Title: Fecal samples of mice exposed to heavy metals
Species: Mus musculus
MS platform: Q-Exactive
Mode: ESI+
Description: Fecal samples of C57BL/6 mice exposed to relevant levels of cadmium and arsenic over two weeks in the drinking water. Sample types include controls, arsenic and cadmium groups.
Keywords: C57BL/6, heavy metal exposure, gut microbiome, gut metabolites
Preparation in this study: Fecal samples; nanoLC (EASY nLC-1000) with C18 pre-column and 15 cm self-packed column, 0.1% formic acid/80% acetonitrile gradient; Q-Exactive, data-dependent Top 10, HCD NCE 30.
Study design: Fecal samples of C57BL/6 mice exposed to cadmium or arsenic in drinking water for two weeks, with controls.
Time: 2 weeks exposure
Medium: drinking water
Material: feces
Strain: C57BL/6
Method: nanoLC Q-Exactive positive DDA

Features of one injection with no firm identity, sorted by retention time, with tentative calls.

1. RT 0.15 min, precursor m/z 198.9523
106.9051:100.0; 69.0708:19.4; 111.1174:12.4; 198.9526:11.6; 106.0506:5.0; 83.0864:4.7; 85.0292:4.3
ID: No annotation.

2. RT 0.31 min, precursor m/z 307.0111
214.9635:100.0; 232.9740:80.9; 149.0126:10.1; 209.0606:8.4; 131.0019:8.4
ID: Likely inorganic or metal-containing ion. Confidence 0.80.

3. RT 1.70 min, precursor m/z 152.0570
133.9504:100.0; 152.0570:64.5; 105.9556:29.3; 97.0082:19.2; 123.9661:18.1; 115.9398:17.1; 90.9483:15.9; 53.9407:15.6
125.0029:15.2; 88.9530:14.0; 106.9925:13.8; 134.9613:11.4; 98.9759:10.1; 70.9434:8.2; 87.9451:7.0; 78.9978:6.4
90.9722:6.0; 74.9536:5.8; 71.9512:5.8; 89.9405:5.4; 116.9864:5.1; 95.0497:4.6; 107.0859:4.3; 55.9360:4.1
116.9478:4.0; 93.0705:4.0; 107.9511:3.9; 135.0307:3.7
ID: Ion formula probably C5H6N5O+. This spectrum alone may not be enough to confirm it. Some main peaks are unassigned, so the spectrum may be mixed.

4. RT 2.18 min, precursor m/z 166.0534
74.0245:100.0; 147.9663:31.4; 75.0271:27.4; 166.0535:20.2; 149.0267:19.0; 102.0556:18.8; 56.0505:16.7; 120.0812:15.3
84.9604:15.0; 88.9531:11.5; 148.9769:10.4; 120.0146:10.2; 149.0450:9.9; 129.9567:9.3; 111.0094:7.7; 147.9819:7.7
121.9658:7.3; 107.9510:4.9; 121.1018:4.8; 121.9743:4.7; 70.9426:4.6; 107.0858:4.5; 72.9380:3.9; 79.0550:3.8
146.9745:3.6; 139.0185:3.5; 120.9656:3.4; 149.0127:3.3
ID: Tentatively Methionine sulfoxide, C[S+]([O-])CCC(N)C(=O)O (C5H11NO3S, [M+H]+). Confidence 0.69.
Candidates for C5H11NO3S [M+H]+, with the chance of each: 69% Methionine sulfoxide, C[S+]([O-])CCC(N)C(=O)O; 31% none of these
Annotated peaks: 166.0535: precursor; 149.0267: C5H9O3S+ loss of NH3; 102.0556: C4H8NO2+ loss of CH4OS; 74.0245: C2H4NO2+ loss of C3H8OS; 56.0505: C3H6N+ loss of C2H6O3S

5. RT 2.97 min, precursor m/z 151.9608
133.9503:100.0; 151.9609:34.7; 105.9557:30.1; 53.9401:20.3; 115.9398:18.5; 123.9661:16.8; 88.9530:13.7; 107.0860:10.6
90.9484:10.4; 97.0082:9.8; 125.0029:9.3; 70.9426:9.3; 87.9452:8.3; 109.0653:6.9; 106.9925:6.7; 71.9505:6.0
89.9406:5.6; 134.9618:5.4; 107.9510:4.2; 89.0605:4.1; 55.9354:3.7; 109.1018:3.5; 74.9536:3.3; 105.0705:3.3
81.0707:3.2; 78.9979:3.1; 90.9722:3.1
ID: Neutral losses: H2O to 133.9503, CO to 123.9661, 2 H2O to 115.9398, CH2O2 to 105.9557.

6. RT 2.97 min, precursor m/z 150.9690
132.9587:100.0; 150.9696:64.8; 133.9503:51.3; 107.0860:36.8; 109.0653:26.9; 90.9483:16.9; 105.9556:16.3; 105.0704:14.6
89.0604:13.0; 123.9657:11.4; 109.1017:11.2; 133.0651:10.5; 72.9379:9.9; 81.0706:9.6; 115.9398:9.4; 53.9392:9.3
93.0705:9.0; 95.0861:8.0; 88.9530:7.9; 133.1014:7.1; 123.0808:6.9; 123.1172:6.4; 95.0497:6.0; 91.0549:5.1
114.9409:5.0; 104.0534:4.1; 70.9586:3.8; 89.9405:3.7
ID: Neutral losses: H2O to 132.9587, C2H4O2 to 90.9483.

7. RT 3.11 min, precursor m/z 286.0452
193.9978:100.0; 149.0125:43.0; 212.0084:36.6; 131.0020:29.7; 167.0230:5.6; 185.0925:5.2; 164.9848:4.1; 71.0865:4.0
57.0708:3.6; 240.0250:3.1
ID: Likely metal adduct ion. Confidence 0.62.

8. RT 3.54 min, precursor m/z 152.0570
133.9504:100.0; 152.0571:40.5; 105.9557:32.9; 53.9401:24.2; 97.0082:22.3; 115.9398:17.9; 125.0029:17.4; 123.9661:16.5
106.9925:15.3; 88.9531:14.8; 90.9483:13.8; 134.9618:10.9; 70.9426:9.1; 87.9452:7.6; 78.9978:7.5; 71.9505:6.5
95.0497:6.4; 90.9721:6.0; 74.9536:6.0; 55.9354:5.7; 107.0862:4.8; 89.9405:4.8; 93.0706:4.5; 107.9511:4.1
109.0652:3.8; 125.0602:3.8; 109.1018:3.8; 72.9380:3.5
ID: Ion formula probably C5H6N5O+. This spectrum alone may not be enough to confirm it. Some main peaks are unassigned, so the spectrum may be mixed.
